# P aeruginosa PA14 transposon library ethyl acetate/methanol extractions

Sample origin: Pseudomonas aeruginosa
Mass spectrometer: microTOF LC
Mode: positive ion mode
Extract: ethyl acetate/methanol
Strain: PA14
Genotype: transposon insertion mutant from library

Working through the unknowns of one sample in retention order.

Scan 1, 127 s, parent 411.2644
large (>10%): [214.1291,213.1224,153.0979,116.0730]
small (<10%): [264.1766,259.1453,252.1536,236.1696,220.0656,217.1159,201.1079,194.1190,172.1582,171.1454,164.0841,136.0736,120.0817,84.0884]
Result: Tentatively CC(C)C(N)C(=O)NC(C(=O)N1CCCC1C(=O)N1CCCC1C(=O)O)C(C)C or a related isomer (C20H34N4O5, [M+H]+). A better scan would help confirm this.
Assigned peaks: 120.0817 C8H10N+; 194.1190 C11H16NO2+; 213.1224 C10H17N2O3+ loss of C10H18N2O2; 217.1159 C9H17N2O4+ loss of C11H18N2O; 252.1536 C9H22N3O5+ loss of C11H13N
Possible structures for C20H34N4O5 [M+H]+ (probability): 0.54 CC(C)C(N)C(=O)NC(C(=O)N1CCCC1C(=O)N1CCCC1C(=O)O)C(C)C; 0.46 something else

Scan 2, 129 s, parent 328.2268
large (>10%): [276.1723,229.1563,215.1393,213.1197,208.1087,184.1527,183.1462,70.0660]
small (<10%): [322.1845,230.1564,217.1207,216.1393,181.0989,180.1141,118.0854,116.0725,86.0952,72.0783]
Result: Ion C16H30N3O4+, likely [M+H]+ of C16H29N3O4; structure open. A better scan would help confirm this.
Assigned peaks: 70.0660 C4H8N+; 86.0952 C5H12N+; 118.0854 C5H12NO2+; 180.1141 C9H14N3O+ loss of C7H16O3; 181.0989 C9H13N2O2+ loss of C7H17NO2; 215.1393 C10H19N2O3+ loss of C6H11NO; 216.1393 C14H18NO+ loss of C2H12N2O3; 229.1563 C11H21N2O3+ loss of C5H9NO; 230.1564 C15H20NO+ loss of CH10N2O3; 276.1723 C15H22N3O2+ loss of CH8O2
Possible structures for C16H29N3O4 [M+H]+ (probability): 0.15 Ile-Pro-Val, CCC(C)C(N)C(=O)N1CCCC1C(=O)NC(C(=O)O)C(C)C; 0.05 CCC(C)C(NC(=O)C1CCCN1C(=O)C(N)C(C)C)C(=O)O; 0.05 Leu-Pro-Val, CC(C)CC(N)C(=O)N1CCCC1C(=O)NC(C(=O)O)C(C)C; 0.04 Diprotin B, CC(C)CC(NC(=O)C1CCCN1C(=O)C(N)C(C)C)C(=O)O; 0.71 something else

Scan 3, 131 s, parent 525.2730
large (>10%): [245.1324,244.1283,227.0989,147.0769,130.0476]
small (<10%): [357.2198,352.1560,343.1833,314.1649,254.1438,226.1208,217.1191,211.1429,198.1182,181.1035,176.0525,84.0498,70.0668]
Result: Tentative composition C23H37N6O8+. A better scan would help confirm this.
Assigned peaks: 147.0769 C5H11N2O3+; 227.0989 C5H15N4O6+; 244.1283 C10H18N3O4+; 254.1438 C7H20N5O5+
